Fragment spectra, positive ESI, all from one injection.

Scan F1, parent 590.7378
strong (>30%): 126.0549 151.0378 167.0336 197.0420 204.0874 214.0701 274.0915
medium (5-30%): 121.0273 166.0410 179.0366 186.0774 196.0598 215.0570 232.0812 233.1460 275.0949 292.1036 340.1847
By mass alone: 126.0549 C6H8NO2+. No confident formula. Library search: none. tR 75 s.

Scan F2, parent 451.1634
strong (>30%): 106.0649 [C7H8N+] 120.0808 [C8H10N+] 147.0437 [C9H7O2+] 160.0427 [C6H10NO2S+] 163.0385 [C9H7O3+] 174.0560 192.0456 204.1010 [C12H14NO2+] 207.1129 [C11H15N2O2+] 267.1757 273.0862
medium (5-30%): 101.0723 128.0512 187.1115 [C13H15O+] 199.0857 203.0800 213.1249 [C13H15N3+•] 240.0878
Likely formula C20H26N4O6S ([M+H]+, ion C20H27N4O6S+). Class: Peptidomimetics. This scan alone may not settle the call. (p = 0.88). tR 119 s.
Candidates for C20H26N4O6S [M+H]+, with the chance of each: CC(O)C(N)C(=O)NC(C(=O)NC1C(=O)N2C1SC(C)(C)C2C(=O)O)c1ccccc1 0.43; other 0.57

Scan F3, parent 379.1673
strong (>30%): 202.1226 [C13H16NO+]
medium (5-30%): 121.1015 [C9H13+] 147.0435 [C9H7O2+] 147.1173 [C11H15+] 174.0899 188.1081 201.1175 203.1257 216.1392
weak (<5%): 107.0849 [C8H11+] 145.1000 175.1487 183.1160 [C14H15+] 187.0995 217.1285 217.1469 225.1589 [C12H21N2O2+] 301.1688
Likely formula C19H26N2O4S ([M+H]+, ion C19H27N2O4S+). This scan alone may not settle the call. (p = 0.72). tR 131 s.

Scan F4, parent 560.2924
strong (>30%): 203.1023 [C8H15N2O4+] 217.1175 [C9H17N2O4+] 231.0988
medium (5-30%): 106.0639 126.0558 [C6H8NO2+] 130.0488 144.0674 167.0845 [C13H11+] 183.1467 192.0522 [C7H6N5O2+] 199.1055 [C7H13N5O2+•] 201.0627 204.1054 213.0688 [C17H9+] 218.1197 244.1300 326.1565 344.1726
Likely formula C24H41N5O10 ([M+H]+, ion C24H42N5O10+). Class: Polypeptides. This scan alone may not settle the call. (p = 0.92). tR 108 s.
Candidates for C24H41N5O10 [M+H]+, with the chance of each: CCC(C)C(NC(=O)C(CCC(=O)O)NC(=O)C(N)C(C)O)C(=O)N1CCCC1C(=O)NC(C(=O)O)C(C)O (in silico) 0.11; CC(C)CC(NC(=O)C(CCC(=O)O)NC(=O)C(N)C(C)O)C(=O)N1CCCC1C(=O)NC(C(=O)O)C(C)O (in silico) 0.07; other 0.82

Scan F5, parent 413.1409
strong (>30%): 136.0616 [C5H6N5+ protonated adenine] 162.0416 [C6H4N5O+] 213.1236 [C10H17N2O3+]
medium (5-30%): 116.0696 [C5H10NO2+] 127.0884 137.0643 144.0649 [C6H10NO3+] 146.0628 154.0993 160.0424 175.0875 183.1471 203.1010 207.1137 213.0650 [C12H9N2O2+] 214.1253 281.0995 [C10H13N6O4+ from *n1cnc2c(NC(=O)NC(C(=O)O)C(C)O)ncnc21]
weak (<5%): 110.0694
Likely N6-Threonylcarbamoyladenosine, CC(O)C(NC(=O)Nc1ncnc2c1ncn2C1OC(CO)C(O)C1O)C(=O)O (C15H20N6O8, [M+H]+). Class: Purine nucleosides. (p = 0.78). tR 104 s.
Candidates for C15H20N6O8 [M+H]+, with the chance of each: N6-Threonylcarbamoyladenosine, CC(O)C(NC(=O)Nc1ncnc2c1ncn2C1OC(CO)C(O)C1O)C(=O)O 0.78; other 0.22

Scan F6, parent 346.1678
strong (>30%): 179.1427 [C12H19O+] 222.1852 [C14H24NO+] 239.1467 [C14H23OS+] 240.1507
medium (5-30%): 91.0513 96.0458 123.0783 139.0207 [C7H7OS+] 155.1451 212.1466 [C12H22NS+] 223.1841 240.1950 [C14H26NO2+] 241.1425 [C13H21O4+]
weak (<5%): 93.0672 95.0862 [C7H11+] 121.0989 123.0230 238.1626 [C14H24NS+]
Likely formula C16H27NO5S ([M+H]+, ion C16H28NO5S+). This scan alone may not settle the call. (p = 0.71). tR 152 s.

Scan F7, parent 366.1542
strong (>30%): 190.1221 [C12H16NO+]
medium (5-30%): 106.0652 [C7H8N+] 110.0709 114.0375 118.0665 136.0744 148.0752 [C9H10NO+] 160.0445 160.0753 [C10H10NO+] 163.0866 173.0753 174.0904 [C11H12NO+] 178.1325 191.1254 201.0655 206.1177 [C12H16NO2+] 223.1567 [C13H21NO2+•] 259.0727
Ion formula probably C18H24NO7+. (p = 0.71). tR 104 s.
Candidates for C18H23NO7 [M+H]+, with the chance of each: CC(C)CC1=CC2C(OC(=O)C3OC(O)(CO)C(O)C3O)=CN=C2C=C1 0.10; other 0.90

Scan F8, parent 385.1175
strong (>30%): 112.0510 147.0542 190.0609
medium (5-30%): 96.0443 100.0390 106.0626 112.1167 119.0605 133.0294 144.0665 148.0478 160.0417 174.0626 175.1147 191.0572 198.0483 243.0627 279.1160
By mass alone: 119.0605 C7H7N2+, 100.0390 C4H6NO2+, 96.0443 C5H6NO+. No confident formula. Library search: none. tR 83 s.

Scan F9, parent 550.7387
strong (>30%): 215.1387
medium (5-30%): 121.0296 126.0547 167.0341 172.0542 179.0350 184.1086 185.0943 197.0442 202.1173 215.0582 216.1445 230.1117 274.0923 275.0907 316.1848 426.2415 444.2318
By mass alone: 126.0547 C6H8NO2+. No confident formula. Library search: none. tR 61 s.

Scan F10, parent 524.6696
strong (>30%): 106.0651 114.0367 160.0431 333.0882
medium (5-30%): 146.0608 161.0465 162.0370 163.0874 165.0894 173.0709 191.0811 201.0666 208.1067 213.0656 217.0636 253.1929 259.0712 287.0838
By mass alone: 106.0651 C7H8N+. No confident formula. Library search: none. tR 154 s.

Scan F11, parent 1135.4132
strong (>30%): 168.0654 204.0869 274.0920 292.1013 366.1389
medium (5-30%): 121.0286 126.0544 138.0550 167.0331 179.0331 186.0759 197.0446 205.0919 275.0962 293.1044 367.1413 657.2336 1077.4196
By mass alone: 168.0654 C8H10NO3+, 138.0550 C7H8NO2+, 126.0544 C6H8NO2+. No confident formula. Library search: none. tR 60 s.

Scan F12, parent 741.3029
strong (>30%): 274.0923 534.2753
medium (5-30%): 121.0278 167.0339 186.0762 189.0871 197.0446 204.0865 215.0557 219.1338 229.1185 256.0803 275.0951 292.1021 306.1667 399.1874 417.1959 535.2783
By mass alone: 121.0278 C7H5O2+. Tentative formulas, best first: C29H49N4O18+ (score 0.19, explains 100%). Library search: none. tR 94 s.

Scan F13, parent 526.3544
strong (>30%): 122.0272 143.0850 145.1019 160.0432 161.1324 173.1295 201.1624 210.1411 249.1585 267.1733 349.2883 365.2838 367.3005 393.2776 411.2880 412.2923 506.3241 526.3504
By mass alone: 161.1324 C12H17+, 143.0850 C11H11+. No confident formula. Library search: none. tR 152 s.

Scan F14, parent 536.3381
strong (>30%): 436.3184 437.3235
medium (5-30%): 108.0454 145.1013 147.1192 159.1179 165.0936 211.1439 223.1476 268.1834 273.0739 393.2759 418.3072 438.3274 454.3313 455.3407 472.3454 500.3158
By mass alone: 145.1013 C11H13+. No confident formula. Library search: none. tR 148 s.

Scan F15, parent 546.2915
strong (>30%): 136.0755 [C8H10NO+] 233.1297 261.1233 [C14H17N2O3+]
medium (5-30%): 116.0706 [C5H10NO2+] 120.0827 143.1171 [C7H15N2O+] 171.1114 183.1492 [C10H19N2O+] 187.1433 [C9H19N2O2+] 211.1413 229.1204 [C13H15N3O+•] 234.1311 235.1367 279.1348 286.1746 333.0885 376.1861 [C19H26N3O5+] 377.1921
The ion is C27H40N5O7+. Class: Polypeptides. (p = 1.00). tR 114 s.

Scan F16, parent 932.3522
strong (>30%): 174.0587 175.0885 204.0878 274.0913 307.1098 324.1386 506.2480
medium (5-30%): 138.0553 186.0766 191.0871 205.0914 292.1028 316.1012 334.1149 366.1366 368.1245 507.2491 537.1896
By mass alone: 138.0553 C7H8NO2+. No confident formula. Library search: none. tR 82 s.

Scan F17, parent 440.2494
strong (>30%): 106.0652 [C7H8N+] 114.0421 116.0695 125.0696 160.0425 167.0813 [C8H11N2O2+] 184.1084 [C8H14N3O2+] 196.0598 [C9H10NO4+] 212.1021 [C9H14N3O3+] 213.1228 [C10H17N2O3+] 230.1122
medium (5-30%): 141.1021 [C7H13N2O+] 144.0662 [C6H10NO3+] 163.1104 [C9H13N3+•] 174.0572 195.0748 [C7H9N5O2+•] 213.0872 [C9H13N2O4+] 259.0688
Likely formula C20H33N5O6 ([M+H]+, ion C20H34N5O6+). This scan alone may not settle the call. (p = 0.90). tR 104 s.
Candidates for C20H33N5O6 [M+H]+, with the chance of each: CCC(C)C(N)C(=O)N1CCCC1C(=O)NC(CC(N)=O)C(=O)N1CCCC1C(=O)O (in silico) 0.06; CC(C)CC(N)C(=O)N1CCCC1C(=O)NC(CC(N)=O)C(=O)N1CCCC1C(=O)O (in silico) 0.04; other 0.90

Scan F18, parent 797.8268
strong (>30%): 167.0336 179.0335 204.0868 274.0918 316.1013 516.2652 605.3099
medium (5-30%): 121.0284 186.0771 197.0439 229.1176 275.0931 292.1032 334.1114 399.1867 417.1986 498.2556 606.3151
No confident formula. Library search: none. tR 97 s.

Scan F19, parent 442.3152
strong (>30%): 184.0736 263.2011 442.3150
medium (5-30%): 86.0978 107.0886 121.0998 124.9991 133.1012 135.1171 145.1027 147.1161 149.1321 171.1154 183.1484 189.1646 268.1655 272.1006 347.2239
By mass alone: 149.1321 C11H17+, 135.1171 C10H15+, 133.1012 C10H13+. No confident formula. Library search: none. tR 157 s.

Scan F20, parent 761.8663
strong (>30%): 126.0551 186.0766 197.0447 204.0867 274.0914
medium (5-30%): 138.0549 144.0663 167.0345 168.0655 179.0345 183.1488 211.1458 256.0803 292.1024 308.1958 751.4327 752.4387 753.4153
By mass alone: 168.0655 C8H10NO3+, 138.0549 C7H8NO2+, 126.0551 C6H8NO2+. No confident formula. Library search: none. tR 109 s.

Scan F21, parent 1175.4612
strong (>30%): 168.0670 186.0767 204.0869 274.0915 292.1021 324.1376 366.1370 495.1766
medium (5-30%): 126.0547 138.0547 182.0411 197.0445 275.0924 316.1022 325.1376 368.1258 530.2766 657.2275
By mass alone: 138.0547 C7H8NO2+, 126.0547 C6H8NO2+. No confident formula. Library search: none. tR 101 s.

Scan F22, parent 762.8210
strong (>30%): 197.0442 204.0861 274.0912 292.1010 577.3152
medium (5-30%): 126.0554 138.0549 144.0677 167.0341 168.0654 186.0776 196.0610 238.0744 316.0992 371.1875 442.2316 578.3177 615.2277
By mass alone: 168.0654 C8H10NO3+, 138.0549 C7H8NO2+. No confident formula. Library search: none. tR 75 s.

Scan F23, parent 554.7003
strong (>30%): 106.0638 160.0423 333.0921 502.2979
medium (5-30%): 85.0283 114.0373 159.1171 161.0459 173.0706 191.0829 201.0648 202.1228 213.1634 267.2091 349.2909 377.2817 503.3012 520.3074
By mass alone: 159.1171 C12H15+, 85.0283 C4H5O2+. No confident formula. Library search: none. tR 148 s.

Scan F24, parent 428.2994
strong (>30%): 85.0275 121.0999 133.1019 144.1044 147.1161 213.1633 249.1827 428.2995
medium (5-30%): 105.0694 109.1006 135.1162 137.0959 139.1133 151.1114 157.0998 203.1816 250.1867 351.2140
Ion formula probably C23H42NO6+. This scan alone may not settle the call. tR 150 s.

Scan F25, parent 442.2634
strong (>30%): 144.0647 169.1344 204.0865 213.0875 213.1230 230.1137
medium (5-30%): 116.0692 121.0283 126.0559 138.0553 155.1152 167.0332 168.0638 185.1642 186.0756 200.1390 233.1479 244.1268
By mass alone: 138.0553 C7H8NO2+. No confident formula. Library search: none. tR 72 s.

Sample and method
Source: Mus musculus
Instrument: impact
Study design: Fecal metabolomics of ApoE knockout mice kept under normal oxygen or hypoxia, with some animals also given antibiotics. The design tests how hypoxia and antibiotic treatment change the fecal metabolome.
Genotype: ApoE knockout
Material: feces
Project: ApoE-Knockout Mice Hypoxia Antibiotics
Tags: Fecal, Mouse, Hypoxia
Accession: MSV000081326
